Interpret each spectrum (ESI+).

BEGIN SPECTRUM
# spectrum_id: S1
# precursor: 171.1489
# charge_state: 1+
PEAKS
171.1489   100 C9H19N2O+ (precursor), 148.9768   65, 147.9686   3, 141.9698   2, 130.9661   25
125.9610   9, 115.8998   2, 107.9502   9, 94.9491   2, 89.9397   15
89.0708   91 C3H9N2O+ (loss of C6H10), 83.0856   15 C6H11+ (loss of C3H8N2O), 80.9030   2, 72.0445   59 C3H6NO+ (loss of C6H13N), 70.0371   2
55.0546   2
END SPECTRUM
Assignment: [M+H]+ of C9H18N2O; best candidate, uncertain: 3-Cyclohexyl-1,1-dimethylurea, CN(C)C(=O)NC1CCCCC1. (p = 0.59). It comes off at 0.6 min.
Structure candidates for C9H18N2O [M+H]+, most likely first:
  3-Cyclohexyl-1,1-dimethylurea, CN(C)C(=O)NC1CCCCC1, p=59%
  something else, p=41%

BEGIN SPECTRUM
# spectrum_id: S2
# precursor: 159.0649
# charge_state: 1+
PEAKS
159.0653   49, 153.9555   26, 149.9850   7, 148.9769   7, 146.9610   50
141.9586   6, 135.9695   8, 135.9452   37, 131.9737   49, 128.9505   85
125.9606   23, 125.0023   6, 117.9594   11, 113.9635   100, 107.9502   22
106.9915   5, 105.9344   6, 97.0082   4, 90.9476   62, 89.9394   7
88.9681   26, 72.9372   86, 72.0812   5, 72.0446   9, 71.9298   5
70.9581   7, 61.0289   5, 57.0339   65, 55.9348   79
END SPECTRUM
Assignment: Tentative composition C7H11O4+. A better scan would help confirm this. Much of the strong signal is not assigned to this ion. It comes off at 0.5 min.

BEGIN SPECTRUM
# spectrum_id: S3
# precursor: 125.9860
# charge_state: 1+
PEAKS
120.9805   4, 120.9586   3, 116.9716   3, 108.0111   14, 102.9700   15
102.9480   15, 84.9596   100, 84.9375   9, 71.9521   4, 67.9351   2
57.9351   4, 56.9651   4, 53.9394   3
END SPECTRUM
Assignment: Likely inorganic or metal-containing ion. (p = 0.80). It comes off at 0.6 min.

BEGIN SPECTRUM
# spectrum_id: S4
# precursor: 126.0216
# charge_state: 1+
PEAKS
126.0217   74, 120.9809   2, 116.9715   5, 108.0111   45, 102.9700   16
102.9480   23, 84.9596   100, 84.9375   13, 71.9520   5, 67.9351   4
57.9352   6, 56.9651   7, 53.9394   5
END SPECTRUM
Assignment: Best structure, with high confidence: Taurine, NCCS(=O)(=O)O (C2H7NO3S, [M+H]+). Much of the strong signal is not assigned to this ion. It comes off at 0.4 min.

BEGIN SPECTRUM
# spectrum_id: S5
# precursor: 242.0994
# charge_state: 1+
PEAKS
242.0996   100 C9H17NNaO5+ (precursor), 225.0924   6, 181.0471   10 C7H10NaO4+ (loss of C2H7NO), 153.0519   6 C6H10NaO3+ (loss of C3H7NO2), 145.1526   5
116.0259   5, 112.0361   6 C3H7NNaO2+ (loss of C6H10O3), 58.0654   4 C3H8N+ (loss of C6H9NaO5), 57.0731   4
END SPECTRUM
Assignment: [M+Na]+ of C9H17NO5; best candidate, uncertain: pantothenic acid, CC(C)(CO)C(O)C(=O)NCCC(=O)O. (p = 0.56). It comes off at 0.6 min.
Structure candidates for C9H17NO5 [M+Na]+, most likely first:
  pantothenic acid, CC(C)(CO)C(O)C(=O)NCCC(=O)O, p=56%
  COC(=O)CNC(=O)C(O)C(C)(C)CO, p=5%
  CCCC(C(=O)O)C(O)C(=O)NCCO (in silico), p=3%
  something else, p=36%

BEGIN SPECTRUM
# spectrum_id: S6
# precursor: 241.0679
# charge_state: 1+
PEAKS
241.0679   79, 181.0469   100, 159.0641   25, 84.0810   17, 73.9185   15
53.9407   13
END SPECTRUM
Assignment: Losses from the precursor: C2H4O2 to 181.0469. It comes off at 0.6 min.

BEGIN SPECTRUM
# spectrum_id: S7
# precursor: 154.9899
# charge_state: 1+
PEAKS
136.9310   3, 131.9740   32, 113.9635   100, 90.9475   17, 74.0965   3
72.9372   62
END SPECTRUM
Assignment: Likely inorganic or metal-containing ion. (p = 0.80). It comes off at 0.6 min.

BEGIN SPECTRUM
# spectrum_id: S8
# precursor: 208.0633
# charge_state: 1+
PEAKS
208.0639   43 C7H14NO4S+ (precursor), 203.9378   21, 185.9273   16, 184.9686   15, 166.0529   100 C5H12NO3S+ (loss of C2H2O)
150.0214   3, 149.0595   27, 142.0457   3, 137.9377   3, 120.0803   7
108.0119   4, 81.0230   3, 73.9228   3
END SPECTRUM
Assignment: Tentative composition C7H14NO4S+. Another ion of the same compound would help confirm this. (p = 0.58). It comes off at 0.5 min.

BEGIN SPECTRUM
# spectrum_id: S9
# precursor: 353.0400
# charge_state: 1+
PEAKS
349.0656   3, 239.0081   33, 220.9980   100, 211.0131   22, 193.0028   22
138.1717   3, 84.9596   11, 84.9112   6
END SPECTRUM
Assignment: Formula candidates: C12H14N2NaO7S+ (score 0.21, explains 83%). Losses from the precursor: C5H8O4 to 220.9980. It comes off at 0.4 min.

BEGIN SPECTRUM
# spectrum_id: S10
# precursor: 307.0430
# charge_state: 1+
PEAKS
307.0416   35 C10H12KN4O5+ (precursor), 257.0768   6, 243.0429   5, 231.0433   25, 185.0392   4
179.0484   6, 177.0326   21, 175.0013   48 C5H4KN4O+ (loss of C5H8O4), 170.1629   3, 162.0212   4
154.0871   3, 130.0496   66 C5H8NO3+ (loss of C5H4KN3O2), 121.1581   3, 84.0444   100 C4H6NO+, 76.0393   18 C2H6NO2+
76.0218   5
END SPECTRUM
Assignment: [M+K]+ of C10H12N4O5, probably Inosine, O=c1nc[nH]c2c1ncn2C1OC(CO)C(O)C1O. Another ion of the same compound would help confirm this. (p = 0.77). It comes off at 0.5 min.

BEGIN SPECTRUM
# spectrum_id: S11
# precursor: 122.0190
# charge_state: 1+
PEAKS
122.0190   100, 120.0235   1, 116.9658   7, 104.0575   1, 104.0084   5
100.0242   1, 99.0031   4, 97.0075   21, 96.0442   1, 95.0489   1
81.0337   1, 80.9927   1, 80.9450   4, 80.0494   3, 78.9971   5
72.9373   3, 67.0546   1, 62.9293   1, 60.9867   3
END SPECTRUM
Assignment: Losses from the precursor: H2O to 104.0084. It comes off at 0.6 min.

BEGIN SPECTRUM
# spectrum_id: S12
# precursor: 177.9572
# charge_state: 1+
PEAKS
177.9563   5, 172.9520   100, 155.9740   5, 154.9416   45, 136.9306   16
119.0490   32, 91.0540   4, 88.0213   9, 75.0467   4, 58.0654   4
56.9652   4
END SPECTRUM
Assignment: Likely inorganic or metal-containing ion. (p = 0.80). It comes off at 0.4 min.

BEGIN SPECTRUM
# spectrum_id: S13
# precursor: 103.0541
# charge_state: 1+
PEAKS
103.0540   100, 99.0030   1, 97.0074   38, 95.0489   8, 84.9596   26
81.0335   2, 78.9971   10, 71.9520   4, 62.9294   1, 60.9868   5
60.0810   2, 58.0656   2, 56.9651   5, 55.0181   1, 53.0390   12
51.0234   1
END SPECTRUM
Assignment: Composition C8H7+; not identified further. A better scan would help confirm this. It comes off at 0.5 min.

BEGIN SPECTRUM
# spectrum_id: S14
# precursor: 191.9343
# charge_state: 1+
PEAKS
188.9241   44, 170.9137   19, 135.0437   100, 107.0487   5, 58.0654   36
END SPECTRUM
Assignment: Likely inorganic or metal-containing ion. A better scan would help confirm this. (p = 0.78). It comes off at 0.5 min.

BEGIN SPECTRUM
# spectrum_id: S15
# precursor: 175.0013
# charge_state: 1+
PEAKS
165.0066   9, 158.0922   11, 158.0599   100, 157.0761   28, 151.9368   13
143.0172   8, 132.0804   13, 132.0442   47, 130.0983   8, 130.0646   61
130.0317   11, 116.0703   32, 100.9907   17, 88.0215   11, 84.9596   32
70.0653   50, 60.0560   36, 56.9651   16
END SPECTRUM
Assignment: Unknown. It comes off at 0.4 min.

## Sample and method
Sample origin: Mus musculus
Acquired on: Q Exactive
Preparation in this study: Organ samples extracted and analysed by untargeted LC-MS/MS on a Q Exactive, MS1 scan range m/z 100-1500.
Sample metadata: sex: female; material: heart
Study: ABX 3D Mouse Plates 22-28
Tags: 3DMouse
Repository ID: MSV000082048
